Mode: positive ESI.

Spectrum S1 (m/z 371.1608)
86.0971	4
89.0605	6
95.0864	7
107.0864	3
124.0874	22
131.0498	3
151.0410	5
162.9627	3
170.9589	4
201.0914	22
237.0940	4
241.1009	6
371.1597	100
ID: Fragments with one fitting formula: 107.0864 C8H11+, 89.0605 C4H9O2+, 86.0971 C5H12N+. RT = 2.8 min

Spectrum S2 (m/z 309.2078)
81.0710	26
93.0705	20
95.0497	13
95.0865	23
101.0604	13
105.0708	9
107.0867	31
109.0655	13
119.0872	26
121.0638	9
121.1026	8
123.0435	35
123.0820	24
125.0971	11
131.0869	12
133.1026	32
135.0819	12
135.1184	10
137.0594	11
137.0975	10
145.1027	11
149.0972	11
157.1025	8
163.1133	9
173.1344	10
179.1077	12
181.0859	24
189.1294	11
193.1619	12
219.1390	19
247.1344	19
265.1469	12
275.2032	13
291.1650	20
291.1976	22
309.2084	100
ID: Losses from the precursor: H2O to 291.1976. Fragments with one fitting formula: 109.0655 C7H9O+, 105.0708 C8H9+, 101.0604 C5H9O2+, 95.0497 C6H7O+, 93.0705 C7H9+. RT = 3.3 min

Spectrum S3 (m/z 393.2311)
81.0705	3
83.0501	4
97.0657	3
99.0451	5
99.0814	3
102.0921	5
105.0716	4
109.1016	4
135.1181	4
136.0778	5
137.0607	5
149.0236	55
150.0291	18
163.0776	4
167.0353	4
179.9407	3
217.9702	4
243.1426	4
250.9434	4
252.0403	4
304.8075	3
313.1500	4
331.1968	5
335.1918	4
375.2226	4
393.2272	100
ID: Fragments with one fitting formula: 109.1016 C8H13+, 102.0921 C5H12NO+, 81.0705 C6H9+. RT = 3.1 min

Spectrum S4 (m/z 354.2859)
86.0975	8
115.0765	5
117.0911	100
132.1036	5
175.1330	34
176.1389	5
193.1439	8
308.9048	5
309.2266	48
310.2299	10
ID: Ion C17H40NO6+, likely [M+NH4]+ of C17H36O6; structure open. A better scan would help confirm this. Confidence 0.84. RT = 2.8 min.
Peak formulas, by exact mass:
  309.2266 C15H33O6+ loss of C2H7N
  193.1439 C9H21O4+
  175.1330 C9H19O3+
  117.0911 C6H13O2+
Ranked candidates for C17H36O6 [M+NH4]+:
  CCOCC(C)OCC(C)OCC(C)OCC(C)OCC(C)O: 0.11
  CCOC(C)COC(C)COC(C)COC(C)COC(C)CO: 0.04
  other: 0.85

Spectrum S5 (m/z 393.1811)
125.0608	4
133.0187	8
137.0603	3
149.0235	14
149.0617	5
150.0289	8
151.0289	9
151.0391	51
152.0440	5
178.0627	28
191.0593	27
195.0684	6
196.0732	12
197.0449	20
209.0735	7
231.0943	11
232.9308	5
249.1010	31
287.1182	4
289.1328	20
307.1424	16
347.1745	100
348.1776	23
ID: Ranked ion formulas (unconfirmed): C15H29N4O6S+ (85% of fragment height). Losses from the precursor: CH2O2 to 347.1745. RT = 2.8 min

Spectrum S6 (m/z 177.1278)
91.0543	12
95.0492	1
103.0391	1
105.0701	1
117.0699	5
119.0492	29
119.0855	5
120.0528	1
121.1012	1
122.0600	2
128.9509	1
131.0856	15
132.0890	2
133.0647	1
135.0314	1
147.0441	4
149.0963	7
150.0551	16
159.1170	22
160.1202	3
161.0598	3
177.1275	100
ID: Ion C12H17O+, likely [M+H]+ of C12H16O; structure open. Confidence 0.82. RT = 2.7 min.
Peak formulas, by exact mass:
  177.1275 C12H17O+ precursor
  159.1170 C12H15+ loss of H2O
  149.0963 C10H13O+ loss of C2H4
  131.0856 C10H11+ loss of C2H6O
  121.1012 C9H13+ loss of C3H4O
  119.0855 C9H11+ loss of C3H6O
  119.0492 C8H7O+ loss of C4H10
  117.0699 C9H9+ loss of C3H8O
  105.0701 C8H9+ loss of C4H8O
  95.0492 C6H7O+ loss of C6H10
  91.0543 C7H7+ loss of C5H10O

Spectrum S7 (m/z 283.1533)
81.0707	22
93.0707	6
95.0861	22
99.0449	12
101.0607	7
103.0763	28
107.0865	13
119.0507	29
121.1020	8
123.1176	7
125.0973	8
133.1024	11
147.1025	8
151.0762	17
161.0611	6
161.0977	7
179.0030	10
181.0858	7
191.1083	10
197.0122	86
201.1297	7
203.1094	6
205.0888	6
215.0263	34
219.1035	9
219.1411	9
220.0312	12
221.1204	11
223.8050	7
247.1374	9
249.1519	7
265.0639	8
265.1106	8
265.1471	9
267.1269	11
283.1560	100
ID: Fragments with one fitting formula: 151.0762 C9H11O2+, 123.1176 C9H15+, 121.1020 C9H13+, 99.0449 C5H7O2+, 95.0861 C7H11+, 93.0707 C7H9+, 81.0707 C6H9+. RT = 2.6 min

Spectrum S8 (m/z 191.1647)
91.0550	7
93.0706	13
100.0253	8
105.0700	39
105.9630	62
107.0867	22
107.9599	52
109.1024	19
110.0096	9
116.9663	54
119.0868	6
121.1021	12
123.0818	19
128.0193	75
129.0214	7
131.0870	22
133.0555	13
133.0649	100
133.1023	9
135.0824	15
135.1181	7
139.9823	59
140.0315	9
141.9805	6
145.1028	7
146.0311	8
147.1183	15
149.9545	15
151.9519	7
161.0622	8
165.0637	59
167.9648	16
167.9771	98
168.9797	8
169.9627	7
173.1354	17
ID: Ion formula probably C10H23O3+. The call may need more than this one scan. Some main peaks are unassigned, so the spectrum may be mixed. RT = 3.4 min

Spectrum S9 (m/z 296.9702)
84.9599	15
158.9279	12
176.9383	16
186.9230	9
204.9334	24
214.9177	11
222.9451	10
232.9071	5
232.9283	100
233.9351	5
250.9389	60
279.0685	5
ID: Reads as inorganic or metal-containing ion. Confidence 0.80. RT = 3.3 min

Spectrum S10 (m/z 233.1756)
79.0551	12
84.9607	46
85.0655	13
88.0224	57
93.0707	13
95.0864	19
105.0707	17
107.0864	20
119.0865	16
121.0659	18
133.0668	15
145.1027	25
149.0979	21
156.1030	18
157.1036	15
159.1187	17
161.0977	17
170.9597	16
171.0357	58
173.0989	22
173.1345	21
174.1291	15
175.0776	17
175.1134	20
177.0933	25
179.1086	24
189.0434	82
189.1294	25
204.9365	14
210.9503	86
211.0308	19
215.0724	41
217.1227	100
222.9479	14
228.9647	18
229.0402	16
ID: Fragments with one fitting formula: 85.0655 C5H9O+. RT = 3.2 min

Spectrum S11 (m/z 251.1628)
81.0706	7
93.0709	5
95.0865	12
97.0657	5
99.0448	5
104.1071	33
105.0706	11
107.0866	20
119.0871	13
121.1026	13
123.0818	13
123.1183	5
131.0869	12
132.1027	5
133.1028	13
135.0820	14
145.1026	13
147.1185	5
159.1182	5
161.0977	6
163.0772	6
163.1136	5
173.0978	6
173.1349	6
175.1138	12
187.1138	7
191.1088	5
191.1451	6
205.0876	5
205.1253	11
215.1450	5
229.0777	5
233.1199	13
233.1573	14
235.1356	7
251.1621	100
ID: Fragments with one fitting formula: 132.1027 C6H14NO2+, 104.1071 C5H14NO+, 99.0448 C5H7O2+, 81.0706 C6H9+. RT = 2.9 min

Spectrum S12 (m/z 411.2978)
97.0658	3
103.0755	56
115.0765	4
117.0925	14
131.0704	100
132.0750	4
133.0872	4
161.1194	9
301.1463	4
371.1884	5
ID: Fragments with one fitting formula: 131.0704 C6H11O3+, 103.0755 C5H11O2+. RT = 3.3 min

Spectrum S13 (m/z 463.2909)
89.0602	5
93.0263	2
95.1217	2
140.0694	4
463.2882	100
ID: Ion formula probably C21H44NaO9+. This ion alone may not settle the call. RT = 3.1 min

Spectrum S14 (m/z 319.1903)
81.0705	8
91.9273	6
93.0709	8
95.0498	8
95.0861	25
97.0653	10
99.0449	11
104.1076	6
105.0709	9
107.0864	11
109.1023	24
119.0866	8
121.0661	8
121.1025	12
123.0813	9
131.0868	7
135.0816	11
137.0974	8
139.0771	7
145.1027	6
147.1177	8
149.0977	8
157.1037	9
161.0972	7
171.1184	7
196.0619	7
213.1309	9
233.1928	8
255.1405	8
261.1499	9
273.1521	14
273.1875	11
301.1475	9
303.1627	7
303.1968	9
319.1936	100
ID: Fragments with one fitting formula: 147.1177 C11H15+, 123.0813 C8H11O+, 107.0864 C8H11+, 104.1076 C5H14NO+, 99.0449 C5H7O2+, 97.0653 C6H9O+, 95.0861 C7H11+, 95.0498 C6H7O+, 81.0705 C6H9+. RT = 3.4 min

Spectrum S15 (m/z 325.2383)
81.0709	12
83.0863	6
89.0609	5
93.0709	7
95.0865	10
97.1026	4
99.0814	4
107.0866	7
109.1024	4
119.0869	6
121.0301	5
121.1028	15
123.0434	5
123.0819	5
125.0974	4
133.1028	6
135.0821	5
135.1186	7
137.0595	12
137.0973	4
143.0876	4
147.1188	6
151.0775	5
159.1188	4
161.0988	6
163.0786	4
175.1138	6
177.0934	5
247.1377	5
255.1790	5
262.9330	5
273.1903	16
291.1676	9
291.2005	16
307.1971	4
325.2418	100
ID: Fragments with one fitting formula: 83.0863 C6H11+. RT = 3.5 min

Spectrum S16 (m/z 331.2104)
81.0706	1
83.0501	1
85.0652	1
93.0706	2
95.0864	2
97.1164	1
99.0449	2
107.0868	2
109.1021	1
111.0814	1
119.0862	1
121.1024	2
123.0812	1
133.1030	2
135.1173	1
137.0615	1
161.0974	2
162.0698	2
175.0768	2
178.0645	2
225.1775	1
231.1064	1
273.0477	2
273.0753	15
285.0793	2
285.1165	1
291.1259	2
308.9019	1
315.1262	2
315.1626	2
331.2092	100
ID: Ion formula probably C15H32NaO6+. This ion alone may not settle the call. RT = 2.9 min

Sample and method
Sample origin: Zea mays with Bacillus subtilis
MS platform: Q-Exactive
Preparation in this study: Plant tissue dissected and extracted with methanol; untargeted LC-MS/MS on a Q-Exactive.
Treatment: Bacillus subtilis inoculation
Extract: methanol
Material: corn plant tissue
Project: Corn-Bacillus Interaction V
